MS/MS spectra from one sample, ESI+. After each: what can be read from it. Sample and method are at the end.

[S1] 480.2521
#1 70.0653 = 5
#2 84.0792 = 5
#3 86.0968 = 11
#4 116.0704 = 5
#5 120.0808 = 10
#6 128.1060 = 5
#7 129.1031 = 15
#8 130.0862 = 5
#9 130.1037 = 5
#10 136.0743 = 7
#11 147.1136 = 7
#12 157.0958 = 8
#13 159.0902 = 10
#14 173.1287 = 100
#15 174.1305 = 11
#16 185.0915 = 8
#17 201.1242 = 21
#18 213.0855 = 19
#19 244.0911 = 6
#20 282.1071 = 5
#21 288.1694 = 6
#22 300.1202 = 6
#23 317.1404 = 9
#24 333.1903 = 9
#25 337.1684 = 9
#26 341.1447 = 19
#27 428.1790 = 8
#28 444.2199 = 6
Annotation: Small ions: 173.1287 C8H17N2O2+, 130.0862 C6H12NO2+, 120.0808 C8H10N+, 86.0968 C5H12N+, 70.0653 C4H8N+. Formula: undetermined. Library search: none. RT 3.1 min.

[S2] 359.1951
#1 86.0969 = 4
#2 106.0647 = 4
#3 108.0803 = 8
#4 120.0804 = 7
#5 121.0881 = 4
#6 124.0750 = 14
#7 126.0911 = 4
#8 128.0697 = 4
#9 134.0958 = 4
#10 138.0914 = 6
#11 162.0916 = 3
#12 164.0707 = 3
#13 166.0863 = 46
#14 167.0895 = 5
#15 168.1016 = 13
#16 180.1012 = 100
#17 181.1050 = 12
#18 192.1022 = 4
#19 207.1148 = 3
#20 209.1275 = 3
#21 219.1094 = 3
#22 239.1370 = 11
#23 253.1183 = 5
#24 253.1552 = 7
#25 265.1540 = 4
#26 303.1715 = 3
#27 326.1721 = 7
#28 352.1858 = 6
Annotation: The ion at 180.1012 would be the monomer if this is a proton-bound dimer. Small ions: 166.0863 C9H12NO2+, 138.0914 C8H12NO+, 120.0804 C8H10N+, 108.0803 C7H10N+. Formula: undetermined. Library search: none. RT 3.2 min.

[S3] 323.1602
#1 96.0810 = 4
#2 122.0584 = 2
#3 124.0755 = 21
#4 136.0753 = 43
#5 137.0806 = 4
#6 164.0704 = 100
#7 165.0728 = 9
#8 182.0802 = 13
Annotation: Ion formula probably C16H23N2O5+. RT 3.4 min.

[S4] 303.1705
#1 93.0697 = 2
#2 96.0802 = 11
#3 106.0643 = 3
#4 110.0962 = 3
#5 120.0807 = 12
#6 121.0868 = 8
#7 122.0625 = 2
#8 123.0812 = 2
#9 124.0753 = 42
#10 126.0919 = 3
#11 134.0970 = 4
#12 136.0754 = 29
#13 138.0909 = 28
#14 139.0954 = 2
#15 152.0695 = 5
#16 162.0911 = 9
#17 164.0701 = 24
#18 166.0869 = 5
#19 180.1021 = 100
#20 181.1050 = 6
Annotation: Ion formula probably C17H23N2O3+. RT 3.6 min.

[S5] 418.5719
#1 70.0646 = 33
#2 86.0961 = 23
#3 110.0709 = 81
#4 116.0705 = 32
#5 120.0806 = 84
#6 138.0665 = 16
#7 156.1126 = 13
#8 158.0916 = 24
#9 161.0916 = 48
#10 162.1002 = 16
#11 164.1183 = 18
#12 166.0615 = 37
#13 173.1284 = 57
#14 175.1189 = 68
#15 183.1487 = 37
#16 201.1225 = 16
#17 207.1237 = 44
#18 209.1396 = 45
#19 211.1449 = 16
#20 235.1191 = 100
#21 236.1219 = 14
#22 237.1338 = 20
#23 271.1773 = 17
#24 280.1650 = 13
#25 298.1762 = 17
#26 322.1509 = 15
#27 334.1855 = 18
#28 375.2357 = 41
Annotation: Small ions: 173.1284 C8H17N2O2+, 164.1183 C9H14N3+, 161.0916 C6H13N2O3+, 120.0806 C8H10N+, 116.0705 C5H10NO2+, 110.0709 C5H8N3+, 86.0961 C5H12N+, 70.0646 C4H8N+. Possible markers: 120.0806 (phenylalanine immonium), 110.0709 (histidine immonium), 86.0961 (leucine or isoleucine immonium). Formula: undetermined. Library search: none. RT 3.7 min.

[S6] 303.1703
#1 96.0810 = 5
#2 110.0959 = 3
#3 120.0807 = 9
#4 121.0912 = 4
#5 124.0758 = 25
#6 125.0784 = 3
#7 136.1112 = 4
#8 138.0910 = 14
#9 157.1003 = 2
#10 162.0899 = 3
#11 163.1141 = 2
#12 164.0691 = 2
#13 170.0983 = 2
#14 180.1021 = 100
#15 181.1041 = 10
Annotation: Ion formula probably C17H23N2O3+. RT 3.7 min.

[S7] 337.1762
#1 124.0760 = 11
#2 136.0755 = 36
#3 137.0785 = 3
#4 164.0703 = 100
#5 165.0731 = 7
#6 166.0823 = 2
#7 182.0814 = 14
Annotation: Ion formula probably C17H25N2O5+. RT 3.7 min.

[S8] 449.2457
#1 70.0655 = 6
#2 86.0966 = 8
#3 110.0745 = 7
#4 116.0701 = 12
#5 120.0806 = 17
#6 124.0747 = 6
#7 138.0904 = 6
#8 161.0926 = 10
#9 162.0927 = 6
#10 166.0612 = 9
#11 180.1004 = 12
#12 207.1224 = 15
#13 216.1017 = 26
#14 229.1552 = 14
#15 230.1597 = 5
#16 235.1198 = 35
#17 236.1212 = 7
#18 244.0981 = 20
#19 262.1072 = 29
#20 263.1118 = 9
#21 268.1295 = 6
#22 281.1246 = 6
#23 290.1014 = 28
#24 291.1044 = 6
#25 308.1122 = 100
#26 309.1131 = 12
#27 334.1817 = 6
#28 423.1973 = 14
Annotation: Reads as magnesium adduct ion (MgC17H37N4O8+). This scan alone may not settle the call. RT 3.7 min.

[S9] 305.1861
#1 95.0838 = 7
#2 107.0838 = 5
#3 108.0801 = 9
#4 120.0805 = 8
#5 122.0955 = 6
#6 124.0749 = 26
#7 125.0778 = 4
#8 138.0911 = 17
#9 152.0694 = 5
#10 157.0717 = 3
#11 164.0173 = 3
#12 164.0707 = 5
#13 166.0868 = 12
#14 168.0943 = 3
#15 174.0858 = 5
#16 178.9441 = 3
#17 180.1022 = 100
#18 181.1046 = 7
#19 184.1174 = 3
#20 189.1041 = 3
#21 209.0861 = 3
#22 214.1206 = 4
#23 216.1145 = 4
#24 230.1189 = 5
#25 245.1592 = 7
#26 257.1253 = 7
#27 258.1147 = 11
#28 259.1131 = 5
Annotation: Small ions: 166.0868 C9H12NO2+, 138.0911 C8H12NO+, 120.0805 C8H10N+, 108.0801 C7H10N+. Ranked ion formulas (unconfirmed): C17H25N2O3+ (41% of fragment height). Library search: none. RT 3.8 min.

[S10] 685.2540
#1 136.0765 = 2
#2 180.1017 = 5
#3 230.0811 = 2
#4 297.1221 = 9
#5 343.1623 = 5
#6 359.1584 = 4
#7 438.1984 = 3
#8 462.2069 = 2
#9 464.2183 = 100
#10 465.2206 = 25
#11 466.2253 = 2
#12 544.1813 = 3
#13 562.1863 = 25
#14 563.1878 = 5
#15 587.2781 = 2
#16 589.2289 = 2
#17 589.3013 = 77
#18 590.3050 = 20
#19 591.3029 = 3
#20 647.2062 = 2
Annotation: Ion formula probably C33H41N4O10S+. RT 3.8 min.

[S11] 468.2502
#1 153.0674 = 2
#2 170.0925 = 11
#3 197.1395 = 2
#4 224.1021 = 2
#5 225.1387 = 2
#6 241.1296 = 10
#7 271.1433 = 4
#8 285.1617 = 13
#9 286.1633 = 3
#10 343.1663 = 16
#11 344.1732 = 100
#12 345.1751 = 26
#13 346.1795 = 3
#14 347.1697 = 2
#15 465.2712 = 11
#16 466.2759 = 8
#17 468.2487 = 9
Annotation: Ion formula probably C26H34N3O5+. May be an in-source fragment. RT 4.0 min.

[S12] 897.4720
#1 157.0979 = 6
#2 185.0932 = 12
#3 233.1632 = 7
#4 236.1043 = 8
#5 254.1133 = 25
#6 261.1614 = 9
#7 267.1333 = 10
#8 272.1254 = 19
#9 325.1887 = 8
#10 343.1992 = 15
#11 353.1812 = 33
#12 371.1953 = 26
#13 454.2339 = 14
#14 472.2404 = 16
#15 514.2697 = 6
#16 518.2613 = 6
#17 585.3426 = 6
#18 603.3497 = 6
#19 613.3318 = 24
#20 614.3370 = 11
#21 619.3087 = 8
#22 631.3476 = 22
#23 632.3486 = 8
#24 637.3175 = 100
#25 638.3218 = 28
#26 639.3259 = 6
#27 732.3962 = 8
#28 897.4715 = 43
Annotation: Ion formula probably C44H65N8O12+. RT 4.0 min.

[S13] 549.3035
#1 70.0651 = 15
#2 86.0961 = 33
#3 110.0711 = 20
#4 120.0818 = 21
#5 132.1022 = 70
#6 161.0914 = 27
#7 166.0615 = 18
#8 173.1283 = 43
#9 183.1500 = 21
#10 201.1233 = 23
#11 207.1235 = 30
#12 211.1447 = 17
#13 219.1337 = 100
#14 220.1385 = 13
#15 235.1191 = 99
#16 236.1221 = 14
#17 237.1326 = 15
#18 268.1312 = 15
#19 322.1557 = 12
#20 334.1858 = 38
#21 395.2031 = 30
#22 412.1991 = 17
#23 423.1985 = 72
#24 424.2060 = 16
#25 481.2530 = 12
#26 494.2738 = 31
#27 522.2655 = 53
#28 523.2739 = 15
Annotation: Small ions: 173.1283 C8H17N2O2+, 161.0914 C6H13N2O3+, 132.1022 C6H14NO2+, 110.0711 C5H8N3+, 86.0961 C5H12N+, 70.0651 C4H8N+. Possible markers: 110.0711 (histidine immonium), 86.0961 (leucine or isoleucine immonium), 70.0651 (proline immonium). Ranked ion formulas (unconfirmed): C26H41N6O7+ (86% of fragment height). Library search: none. RT 4.1 min.

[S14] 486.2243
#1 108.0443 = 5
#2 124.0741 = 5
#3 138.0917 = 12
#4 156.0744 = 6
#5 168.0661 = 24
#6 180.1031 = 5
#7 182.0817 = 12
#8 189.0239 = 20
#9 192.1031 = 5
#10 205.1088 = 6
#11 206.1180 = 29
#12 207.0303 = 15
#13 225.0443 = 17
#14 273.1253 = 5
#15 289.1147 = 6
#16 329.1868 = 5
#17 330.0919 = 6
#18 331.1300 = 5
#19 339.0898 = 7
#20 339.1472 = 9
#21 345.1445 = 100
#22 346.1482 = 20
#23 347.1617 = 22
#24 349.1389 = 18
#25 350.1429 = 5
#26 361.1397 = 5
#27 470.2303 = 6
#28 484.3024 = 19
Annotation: Small ions: 138.0917 C8H12NO+, 108.0443 C6H6NO+. Formula: undetermined. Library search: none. RT 4.1 min.

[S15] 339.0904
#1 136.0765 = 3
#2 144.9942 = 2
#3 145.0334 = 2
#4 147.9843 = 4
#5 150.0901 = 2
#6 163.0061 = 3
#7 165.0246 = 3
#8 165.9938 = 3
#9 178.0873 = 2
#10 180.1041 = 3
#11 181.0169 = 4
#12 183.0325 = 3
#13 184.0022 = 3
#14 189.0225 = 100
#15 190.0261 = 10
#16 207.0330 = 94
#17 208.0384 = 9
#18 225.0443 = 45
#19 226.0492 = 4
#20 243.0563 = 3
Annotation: Reads as siloxane background ion. RT 4.1 min.

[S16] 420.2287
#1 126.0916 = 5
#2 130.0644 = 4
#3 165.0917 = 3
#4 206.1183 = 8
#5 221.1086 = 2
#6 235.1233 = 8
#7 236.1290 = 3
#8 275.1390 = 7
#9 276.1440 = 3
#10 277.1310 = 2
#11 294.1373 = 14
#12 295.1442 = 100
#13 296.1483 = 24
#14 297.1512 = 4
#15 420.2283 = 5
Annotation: Ion formula probably C25H30N3O3+. RT 4.2 min.

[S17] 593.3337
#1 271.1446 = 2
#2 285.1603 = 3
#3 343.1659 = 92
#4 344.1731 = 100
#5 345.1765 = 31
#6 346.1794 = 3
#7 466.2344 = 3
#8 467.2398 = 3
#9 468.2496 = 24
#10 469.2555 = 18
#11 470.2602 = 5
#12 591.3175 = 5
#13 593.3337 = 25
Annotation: C33H45N4O6+; most likely C33H44N4O6 as [M+H]+. No structure assigned. Class: Tetrapyrroles and derivatives. RT 4.2 min.
Ranked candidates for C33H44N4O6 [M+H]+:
CCC1=C(C)C(=O)NC1CC1=NC(=Cc2[nH]c(CC3NC(=O)C(CC)C3C)c(C)c2CCC(=O)O)C(CCC(=O)O)=C1C (in silico) 12%
CCC=C(C)C(Cc1[nH]c(C=C2N=C(CC3NC(=O)C(C)=C3CC)C(C)=C2CCC(=O)O)c(CCC(=O)O)c1C)NC=O 4%
none of these 84%

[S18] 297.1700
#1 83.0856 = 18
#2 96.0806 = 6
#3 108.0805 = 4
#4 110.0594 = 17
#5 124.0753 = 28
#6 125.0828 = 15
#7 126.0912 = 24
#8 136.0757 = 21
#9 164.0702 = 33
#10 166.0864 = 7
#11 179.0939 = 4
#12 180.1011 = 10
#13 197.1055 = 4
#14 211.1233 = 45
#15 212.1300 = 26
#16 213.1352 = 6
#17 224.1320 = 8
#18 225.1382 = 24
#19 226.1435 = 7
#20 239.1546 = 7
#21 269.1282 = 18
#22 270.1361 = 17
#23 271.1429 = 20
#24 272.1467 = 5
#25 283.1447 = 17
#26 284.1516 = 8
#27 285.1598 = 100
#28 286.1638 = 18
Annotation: Small ions: 136.0757 C8H10NO+, 126.0912 C7H12NO+, 124.0753 C7H10NO+, 96.0806 C6H10N+, 83.0856 C6H11+. Possible markers: 136.0757 (tyrosine immonium). Formula: undetermined. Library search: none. RT 4.2 min.

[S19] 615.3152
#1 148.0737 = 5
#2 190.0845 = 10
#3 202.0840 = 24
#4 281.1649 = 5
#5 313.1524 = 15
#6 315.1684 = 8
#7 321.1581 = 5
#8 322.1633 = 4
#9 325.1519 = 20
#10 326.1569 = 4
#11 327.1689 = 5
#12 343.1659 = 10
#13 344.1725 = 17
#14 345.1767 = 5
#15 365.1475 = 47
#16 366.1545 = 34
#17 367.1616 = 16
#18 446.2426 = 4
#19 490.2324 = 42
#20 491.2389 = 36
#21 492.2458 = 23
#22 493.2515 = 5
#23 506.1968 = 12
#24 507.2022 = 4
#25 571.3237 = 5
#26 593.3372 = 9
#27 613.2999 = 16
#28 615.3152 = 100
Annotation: [M+Na]+ of C33H44N4O6; best candidate, uncertain: Urobilinogen, CCC1=C(C)C(Cc2[nH]c(Cc3[nH]c(CC4NC(=O)C(C)=C4CC)c(C)c3CCC(=O)O)c(CCC(=O)O)c2C)NC1=O. Class: Tetrapyrroles and derivatives. RT 4.2 min.
Ranked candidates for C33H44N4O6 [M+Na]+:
Urobilinogen, CCC1=C(C)C(Cc2[nH]c(Cc3[nH]c(CC4NC(=O)C(C)=C4CC)c(C)c3CCC(=O)O)c(CCC(=O)O)c2C)NC1=O 61%
CCC1=C(C)C(Cc2[nH]c(Cc3[nH]c(CC4NC(=O)C(CC)=C4C)c(C)c3CCC(=O)O)c(CCC(=O)O)c2C)NC1=O 5%
none of these 34%

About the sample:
Organism: Acinonyx jubatus
Mass spectrometer: maXis
Time: Day 7
Method: C18 positive ESI maXis
Health: healthy
Material: feces
Treatment: diet change to new meat diet
Title: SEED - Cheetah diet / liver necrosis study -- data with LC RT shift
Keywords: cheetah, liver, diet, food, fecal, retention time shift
